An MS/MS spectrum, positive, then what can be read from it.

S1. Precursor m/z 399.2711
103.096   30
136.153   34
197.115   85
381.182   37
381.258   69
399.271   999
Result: The ion is C20H40NaO6+. A better scan would help confirm this. Eluted at 194 s.

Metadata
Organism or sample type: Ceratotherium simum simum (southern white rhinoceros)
Acquired on: Q Exactive
Preparation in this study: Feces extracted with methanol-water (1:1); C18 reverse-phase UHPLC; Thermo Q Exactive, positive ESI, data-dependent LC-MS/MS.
This injection: extract: methanol-water (1:1); health: healthy; setting: zoo; sex: female; method: C18 reverse phase, positive ESI, Q Exactive; latitude and longitude as deposited: 32.88 N, 117.23 W; material: feces
Data set: SD Zoo - Rhino fecal samples 2019
Repository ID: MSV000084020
